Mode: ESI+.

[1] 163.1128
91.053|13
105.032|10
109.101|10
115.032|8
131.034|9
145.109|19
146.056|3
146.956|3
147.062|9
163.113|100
Tentative composition C11H15O+. Possibly formed in the source. Eluted at 228 s.

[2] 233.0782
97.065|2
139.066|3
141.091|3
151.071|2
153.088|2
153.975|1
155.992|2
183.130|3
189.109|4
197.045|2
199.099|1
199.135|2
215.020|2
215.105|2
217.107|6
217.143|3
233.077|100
Tentative composition C11H14NaO4+. This ion alone may not settle the call. Eluted at 228 s.

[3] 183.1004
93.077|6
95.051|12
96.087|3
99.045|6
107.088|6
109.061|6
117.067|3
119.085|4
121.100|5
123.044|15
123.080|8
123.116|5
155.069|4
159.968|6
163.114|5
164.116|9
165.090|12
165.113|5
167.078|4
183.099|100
Mass differences fit H2O to 165.090, C2H4 to 155.069, C2H4O2 to 123.080, CH2O2 + H2O to 119.085. Small ions: 119.085 C9H11+. No confident formula. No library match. Eluted at 237 s.

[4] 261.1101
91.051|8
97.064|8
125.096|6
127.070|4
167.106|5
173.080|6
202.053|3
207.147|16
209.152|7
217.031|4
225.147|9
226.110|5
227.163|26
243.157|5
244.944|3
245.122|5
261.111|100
Tentative composition C13H18NaO4+. This scan alone may not settle the call. Eluted at 240 s.

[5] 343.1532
105.032|11
107.078|7
119.087|7
135.044|8 C8H7O2+
154.085|6
157.083|7
163.075|100 C10H11O2+
164.078|19
169.047|6
173.132|7 C13H17+
187.063|5
208.837|5
211.241|5
217.088|4
219.012|7
223.065|5
225.041|9
229.106|6 C11H17O5+
233.076|7
238.135|5
246.895|10
271.145|4
285.146|7
289.176|9
291.197|7
295.184|6
301.046|5
305.242|6
306.124|8
306.238|7
307.268|6
324.090|7
325.337|6
327.002|4
341.168|12
341.247|9
[M+H]+ of C20H22O5; probably Di(propylene glycol) dibenzoate, CC(COCC(C)OC(=O)c1ccccc1)OC(=O)c1ccccc1 or a near isomer. Confidence 0.74. Eluted at 240 s.
Possible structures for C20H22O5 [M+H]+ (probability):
Di(propylene glycol) dibenzoate, CC(COCC(C)OC(=O)c1ccccc1)OC(=O)c1ccccc1 (43%)
2-(2-benzoyloxypropoxy)propyl benzoate, CC(COC(=O)c1ccccc1)OCC(C)OC(=O)c1ccccc1 (3%)
none of these (54%)

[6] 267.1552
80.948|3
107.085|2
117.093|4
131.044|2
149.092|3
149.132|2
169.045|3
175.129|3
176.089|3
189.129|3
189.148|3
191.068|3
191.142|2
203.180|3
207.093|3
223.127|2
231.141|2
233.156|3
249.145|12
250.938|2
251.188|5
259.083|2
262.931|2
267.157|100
Mass differences fit H2O to 249.145. No confident formula. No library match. Eluted at 243 s.

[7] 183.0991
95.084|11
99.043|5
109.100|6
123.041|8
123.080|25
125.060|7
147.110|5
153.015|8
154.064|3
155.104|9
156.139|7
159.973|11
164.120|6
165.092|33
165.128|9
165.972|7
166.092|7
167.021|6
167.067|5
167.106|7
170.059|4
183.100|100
Mass differences fit CO to 155.104, C2H2O3 to 109.100. Small ions: 125.060 C7H9O2+. No confident formula. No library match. Eluted at 244 s.

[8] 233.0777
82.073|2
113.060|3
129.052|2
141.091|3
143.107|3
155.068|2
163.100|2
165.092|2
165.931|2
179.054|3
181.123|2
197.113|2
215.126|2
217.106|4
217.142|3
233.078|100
Tentative composition C11H14NaO4+. This ion alone may not settle the call. Eluted at 245 s.

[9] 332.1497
131.070|3
149.059|100 C9H9O2+
150.064|4
Composition C18H22NO5+; not identified further. This scan alone may not settle the call. Confidence 0.95. Eluted at 282 s.

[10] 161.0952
125.097|12
129.069|75 C10H9+
131.084|31
142.095|6
161.096|100 precursor
Tentative composition C11H13O+. This scan alone may not settle the call. Confidence 0.86. Eluted at 291 s.
Possible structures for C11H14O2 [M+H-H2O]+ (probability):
4-methoxy-1,2,3,4-tetrahydronaphthalen-1-ol, COC1CCC(O)c2ccccc21 (8%)
1-(methoxymethyl)-2,3-dihydroinden-1-ol, COCC1(O)CCc2ccccc21 (5%)
none of these (87%)

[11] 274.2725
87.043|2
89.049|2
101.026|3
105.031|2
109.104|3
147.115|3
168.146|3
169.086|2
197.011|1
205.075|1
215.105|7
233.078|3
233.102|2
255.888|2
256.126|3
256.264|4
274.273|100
Tentative composition C16H36NO2+. This scan alone may not settle the call. Eluted at 292 s.

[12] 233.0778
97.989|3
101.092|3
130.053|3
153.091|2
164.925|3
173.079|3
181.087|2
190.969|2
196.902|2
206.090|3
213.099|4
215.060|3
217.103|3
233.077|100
Tentative composition C11H14NaO4+. This scan alone may not settle the call. Eluted at 305 s.

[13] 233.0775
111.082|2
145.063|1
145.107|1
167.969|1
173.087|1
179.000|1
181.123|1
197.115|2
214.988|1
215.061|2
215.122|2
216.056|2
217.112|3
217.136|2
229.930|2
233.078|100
Tentative composition C11H14NaO4+. This scan alone may not settle the call. Eluted at 306 s.

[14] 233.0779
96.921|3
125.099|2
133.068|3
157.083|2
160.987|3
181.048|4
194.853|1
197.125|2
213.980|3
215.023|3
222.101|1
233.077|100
Tentative composition C11H14NaO4+. This ion alone may not settle the call. Eluted at 313 s.

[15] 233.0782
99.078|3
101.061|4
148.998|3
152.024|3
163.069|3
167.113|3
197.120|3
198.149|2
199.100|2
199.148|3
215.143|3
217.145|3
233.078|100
Tentative composition C11H14NaO4+. This scan alone may not settle the call. Eluted at 358 s.

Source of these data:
Mass spectrometer: maXis
Study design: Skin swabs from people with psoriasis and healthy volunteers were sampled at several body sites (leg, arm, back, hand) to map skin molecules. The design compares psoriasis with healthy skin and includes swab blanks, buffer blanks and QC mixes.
Sample: run type: blank
Dataset: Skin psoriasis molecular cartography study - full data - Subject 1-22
